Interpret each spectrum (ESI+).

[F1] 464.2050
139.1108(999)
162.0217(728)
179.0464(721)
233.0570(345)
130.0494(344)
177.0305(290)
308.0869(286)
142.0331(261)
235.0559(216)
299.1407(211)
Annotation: Likely 4-hydroxynonenal glutathione, CCCCCC(O)C(CC=O)SCC(NC(=O)CCC(N)C(=O)O)C(=O)NCC(=O)O or a close isomer (C19H33N3O8S, [M+H]+). Likely class: Carboxylic acids and derivatives. Confidence 0.84. Retention time: 226 s.
Ranked candidates for C19H33N3O8S [M+H]+: 30% GSHNA, CCCCCC1OC(O)CC1SCC(NC(=O)CCC(N)C(=O)O)C(=O)NCC(=O)O | 30% 4-hydroxynonenal glutathione, CCCCCC(O)C(CC=O)SCC(NC(=O)CCC(N)C(=O)O)C(=O)NCC(=O)O | 6% CCCCCC(O)CC=C(O)NC(CCC(=O)NC(CS)C(=O)NCC(=O)O)C(=O)O | 34% other
Annotated peaks: m/z 130.0494 C5H8NO3+ | m/z 139.1108 C9H15O+ | m/z 142.0331 C2H8NO6+ | m/z 162.0217 C5H8NO3S+ | m/z 179.0464 C5H11N2O3S+ | m/z 299.1407 C14H23N2O3S+

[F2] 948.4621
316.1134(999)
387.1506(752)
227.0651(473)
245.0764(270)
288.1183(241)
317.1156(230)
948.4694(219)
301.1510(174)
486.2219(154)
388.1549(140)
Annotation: No formula scored well. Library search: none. Retention time: 232 s.

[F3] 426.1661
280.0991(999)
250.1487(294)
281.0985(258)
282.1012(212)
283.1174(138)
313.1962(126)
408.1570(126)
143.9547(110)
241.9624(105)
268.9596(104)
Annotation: Candidate ion formulas, none certain: C19H28N3O6S+ (76% of fragment height). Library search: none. Retention time: 327 s.

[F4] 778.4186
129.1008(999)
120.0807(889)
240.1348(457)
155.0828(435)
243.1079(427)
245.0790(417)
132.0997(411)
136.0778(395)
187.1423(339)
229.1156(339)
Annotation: Low-mass fragments fit 120.0807 C8H10N+. Commonly read as 120.0807 (phenylalanine immonium), though other structures fit. No formula scored well. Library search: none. Retention time: 361 s.

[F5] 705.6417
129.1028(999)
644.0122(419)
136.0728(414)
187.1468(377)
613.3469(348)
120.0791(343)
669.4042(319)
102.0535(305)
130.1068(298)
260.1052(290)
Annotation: Low-mass fragments fit 129.1028 C6H13N2O+, 102.0535 C4H8NO2+. No formula scored well. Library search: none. Retention time: 361 s.

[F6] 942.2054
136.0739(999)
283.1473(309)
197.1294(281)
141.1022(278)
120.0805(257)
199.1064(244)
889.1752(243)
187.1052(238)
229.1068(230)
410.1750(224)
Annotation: Low-mass fragments fit 141.1022 C7H13N2O+, 120.0805 C8H10N+. Commonly read as 120.0805 (phenylalanine immonium), though other structures fit. No formula scored well. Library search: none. Retention time: 364 s.

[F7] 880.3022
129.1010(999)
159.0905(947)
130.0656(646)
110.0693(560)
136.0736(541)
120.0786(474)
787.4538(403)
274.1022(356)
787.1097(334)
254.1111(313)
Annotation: Low-mass fragments fit 159.0905 C10H11N2+, 130.0656 C9H8N+. Commonly read as 159.0905 (tryptophan immonium), 130.0656 (indole methylene), though other structures fit. No formula scored well. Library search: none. Retention time: 383 s.

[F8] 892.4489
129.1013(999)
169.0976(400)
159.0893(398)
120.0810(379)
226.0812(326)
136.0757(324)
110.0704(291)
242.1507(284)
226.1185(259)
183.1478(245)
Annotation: Low-mass fragments fit 136.0757 C8H10NO+, 120.0810 C8H10N+. Commonly read as 136.0757 (tyrosine immonium), 120.0810 (phenylalanine immonium), though other structures fit. No formula scored well. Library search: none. Retention time: 384 s.

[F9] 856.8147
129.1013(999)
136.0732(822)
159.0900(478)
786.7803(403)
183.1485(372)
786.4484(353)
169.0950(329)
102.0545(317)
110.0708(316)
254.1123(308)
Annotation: Low-mass fragments fit 102.0545 C4H8NO2+. No formula scored well. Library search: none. Retention time: 385 s.

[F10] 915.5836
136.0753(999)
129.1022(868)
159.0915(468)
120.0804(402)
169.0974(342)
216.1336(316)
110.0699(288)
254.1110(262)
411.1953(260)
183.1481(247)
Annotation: Low-mass fragments fit 129.1022 C6H13N2O+, 120.0804 C8H10N+. Commonly read as 120.0804 (phenylalanine immonium), though other structures fit. No formula scored well. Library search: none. Retention time: 387 s.

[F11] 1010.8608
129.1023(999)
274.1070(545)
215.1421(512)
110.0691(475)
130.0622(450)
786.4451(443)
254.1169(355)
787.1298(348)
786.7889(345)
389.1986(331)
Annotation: Low-mass fragments fit 129.1023 C6H13N2O+. No formula scored well. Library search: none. Retention time: 387 s.

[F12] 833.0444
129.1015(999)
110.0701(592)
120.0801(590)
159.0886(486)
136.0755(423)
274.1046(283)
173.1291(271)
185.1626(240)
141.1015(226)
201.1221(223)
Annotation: Low-mass fragments fit 120.0801 C8H10N+. Commonly read as 120.0801 (phenylalanine immonium), though other structures fit. No formula scored well. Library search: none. Retention time: 388 s.

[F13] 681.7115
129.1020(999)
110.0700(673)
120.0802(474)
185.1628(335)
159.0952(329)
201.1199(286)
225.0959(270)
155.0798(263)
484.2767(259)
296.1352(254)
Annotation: Low-mass fragments fit 120.0802 C8H10N+. Commonly read as 120.0802 (phenylalanine immonium), though other structures fit. No formula scored well. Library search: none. Retention time: 390 s.

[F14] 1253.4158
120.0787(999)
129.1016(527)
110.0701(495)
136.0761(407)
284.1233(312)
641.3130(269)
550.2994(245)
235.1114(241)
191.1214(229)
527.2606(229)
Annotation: Low-mass fragments fit 136.0761 C8H10NO+. Commonly read as 136.0761 (tyrosine immonium), though other structures fit. No formula scored well. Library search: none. Retention time: 392 s.

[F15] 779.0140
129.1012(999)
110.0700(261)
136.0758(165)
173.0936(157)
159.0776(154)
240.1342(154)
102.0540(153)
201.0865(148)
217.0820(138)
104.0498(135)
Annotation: Low-mass fragments fit 136.0758 C8H10NO+, 104.0498 C7H6N+, 102.0540 C4H8NO2+. Commonly read as 136.0758 (tyrosine immonium), though other structures fit. No formula scored well. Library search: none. Retention time: 394 s.

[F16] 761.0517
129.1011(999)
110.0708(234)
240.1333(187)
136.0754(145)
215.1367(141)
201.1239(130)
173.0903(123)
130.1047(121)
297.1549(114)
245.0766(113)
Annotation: No formula scored well. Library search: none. Retention time: 396 s.

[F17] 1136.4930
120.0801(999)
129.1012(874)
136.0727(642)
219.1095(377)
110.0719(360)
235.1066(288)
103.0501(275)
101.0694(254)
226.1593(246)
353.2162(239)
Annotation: Low-mass fragments fit 120.0801 C8H10N+, 101.0694 C4H9N2O+. Commonly read as 120.0801 (phenylalanine immonium), though other structures fit. No formula scored well. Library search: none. Retention time: 397 s.

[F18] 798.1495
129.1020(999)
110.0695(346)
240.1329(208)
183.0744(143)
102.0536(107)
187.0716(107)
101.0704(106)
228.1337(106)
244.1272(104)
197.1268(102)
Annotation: Low-mass fragments fit 102.0536 C4H8NO2+, 101.0704 C4H9N2O+. No formula scored well. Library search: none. Retention time: 397 s.

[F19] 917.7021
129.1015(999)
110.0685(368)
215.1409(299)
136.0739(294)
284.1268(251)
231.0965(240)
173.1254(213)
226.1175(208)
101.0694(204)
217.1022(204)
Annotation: Low-mass fragments fit 101.0694 C4H9N2O+. No formula scored well. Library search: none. Retention time: 398 s.

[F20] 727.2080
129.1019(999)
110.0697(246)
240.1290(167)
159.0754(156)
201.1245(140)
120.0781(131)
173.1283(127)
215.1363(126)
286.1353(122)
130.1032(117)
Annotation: Low-mass fragments fit 159.0754 C6H11N2O3+. No formula scored well. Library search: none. Retention time: 399 s.

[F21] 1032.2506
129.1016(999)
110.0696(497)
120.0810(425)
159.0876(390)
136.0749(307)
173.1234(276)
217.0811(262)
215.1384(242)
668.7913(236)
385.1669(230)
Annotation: Low-mass fragments fit 120.0810 C8H10N+. Commonly read as 120.0810 (phenylalanine immonium), though other structures fit. No formula scored well. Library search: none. Retention time: 400 s.

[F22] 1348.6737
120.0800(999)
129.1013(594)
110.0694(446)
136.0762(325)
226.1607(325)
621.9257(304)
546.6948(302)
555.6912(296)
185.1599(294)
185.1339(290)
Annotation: Low-mass fragments fit 136.0762 C8H10NO+, 120.0800 C8H10N+. Commonly read as 136.0762 (tyrosine immonium), 120.0800 (phenylalanine immonium), though other structures fit. No formula scored well. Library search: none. Retention time: 401 s.

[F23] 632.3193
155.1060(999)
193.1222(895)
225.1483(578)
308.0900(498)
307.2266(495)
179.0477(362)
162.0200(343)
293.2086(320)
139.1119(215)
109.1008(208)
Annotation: Best ion formula, uncertain: C29H50N3O10S+. Confidence 0.69. Retention time: 404 s.
Annotated peaks: m/z 109.1008 C8H13+ | m/z 139.1119 C9H15O+ | m/z 155.1060 C9H15O2+ | m/z 193.1222 C12H17O2+ | m/z 225.1483 C13H21O3+ | m/z 293.2086 C18H29O3+

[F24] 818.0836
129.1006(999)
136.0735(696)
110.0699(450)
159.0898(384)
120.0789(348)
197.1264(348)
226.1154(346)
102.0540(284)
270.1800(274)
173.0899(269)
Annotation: Low-mass fragments fit 102.0540 C4H8NO2+. No formula scored well. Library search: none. Retention time: 405 s.

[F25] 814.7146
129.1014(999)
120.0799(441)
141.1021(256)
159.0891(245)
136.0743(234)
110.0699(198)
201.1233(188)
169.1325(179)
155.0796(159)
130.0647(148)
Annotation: Low-mass fragments fit 130.0647 C9H8N+, 120.0799 C8H10N+. Commonly read as 120.0799 (phenylalanine immonium), though other structures fit. No formula scored well. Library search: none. Retention time: 408 s.

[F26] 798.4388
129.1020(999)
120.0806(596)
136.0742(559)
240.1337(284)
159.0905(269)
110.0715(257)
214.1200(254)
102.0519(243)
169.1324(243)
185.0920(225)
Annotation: Low-mass fragments fit 159.0905 C10H11N2+, 120.0806 C8H10N+. Commonly read as 159.0905 (tryptophan immonium), 120.0806 (phenylalanine immonium), though other structures fit. No formula scored well. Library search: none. Retention time: 409 s.

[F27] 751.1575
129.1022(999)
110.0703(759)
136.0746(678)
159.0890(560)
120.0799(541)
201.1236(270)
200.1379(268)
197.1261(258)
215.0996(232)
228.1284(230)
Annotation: Low-mass fragments fit 129.1022 C6H13N2O+, 120.0799 C8H10N+. Commonly read as 120.0799 (phenylalanine immonium), though other structures fit. No formula scored well. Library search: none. Retention time: 410 s.

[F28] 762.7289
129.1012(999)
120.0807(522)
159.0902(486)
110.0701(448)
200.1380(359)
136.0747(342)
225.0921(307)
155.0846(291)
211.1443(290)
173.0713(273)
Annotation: Low-mass fragments fit 155.0846 C12H11+, 120.0807 C8H10N+. Commonly read as 120.0807 (phenylalanine immonium), though other structures fit. No formula scored well. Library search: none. Retention time: 412 s.

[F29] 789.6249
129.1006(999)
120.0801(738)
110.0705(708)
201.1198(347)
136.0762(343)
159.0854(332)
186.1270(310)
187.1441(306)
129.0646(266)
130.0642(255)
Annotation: Low-mass fragments fit 136.0762 C8H10NO+, 130.0642 C9H8N+, 120.0801 C8H10N+. Commonly read as 136.0762 (tyrosine immonium), 130.0642 (indole methylene), 120.0801 (phenylalanine immonium), though other structures fit. No formula scored well. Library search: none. Retention time: 418 s.

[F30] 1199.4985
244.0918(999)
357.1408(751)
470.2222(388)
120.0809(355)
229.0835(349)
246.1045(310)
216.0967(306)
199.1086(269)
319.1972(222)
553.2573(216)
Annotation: Low-mass fragments fit 120.0809 C8H10N+. Commonly read as 120.0809 (phenylalanine immonium), though other structures fit. No formula scored well. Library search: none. Retention time: 421 s.

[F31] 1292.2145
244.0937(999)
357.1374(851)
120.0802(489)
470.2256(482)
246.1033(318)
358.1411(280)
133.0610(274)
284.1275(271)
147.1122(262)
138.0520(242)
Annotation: Low-mass fragments fit 120.0802 C8H10N+. Commonly read as 120.0802 (phenylalanine immonium), though other structures fit. No formula scored well. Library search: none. Retention time: 423 s.

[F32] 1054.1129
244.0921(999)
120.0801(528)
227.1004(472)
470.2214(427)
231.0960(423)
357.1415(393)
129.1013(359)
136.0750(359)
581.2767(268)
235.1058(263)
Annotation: Low-mass fragments fit 120.0801 C8H10N+. Commonly read as 120.0801 (phenylalanine immonium), though other structures fit. No formula scored well. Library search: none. Retention time: 423 s.

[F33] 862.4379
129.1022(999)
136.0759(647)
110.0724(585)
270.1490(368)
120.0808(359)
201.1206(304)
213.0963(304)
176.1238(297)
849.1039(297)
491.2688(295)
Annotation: Low-mass fragments fit 136.0759 C8H10NO+, 120.0808 C8H10N+. Commonly read as 136.0759 (tyrosine immonium), 120.0808 (phenylalanine immonium), though other structures fit. No formula scored well. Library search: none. Retention time: 424 s.

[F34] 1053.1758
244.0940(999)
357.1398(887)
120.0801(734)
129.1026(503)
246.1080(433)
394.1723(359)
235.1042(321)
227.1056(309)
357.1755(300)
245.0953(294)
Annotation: Low-mass fragments fit 129.1026 C6H13N2O+, 120.0801 C8H10N+. Commonly read as 120.0801 (phenylalanine immonium), though other structures fit. No formula scored well. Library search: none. Retention time: 430 s.

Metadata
Species: Mus musculus
Mass spectrometer: maXis
Preparation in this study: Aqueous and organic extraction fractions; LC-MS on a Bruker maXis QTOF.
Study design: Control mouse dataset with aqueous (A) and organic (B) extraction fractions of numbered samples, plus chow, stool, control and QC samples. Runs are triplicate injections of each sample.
Extract: aqueous
Dataset: Mouse dataset
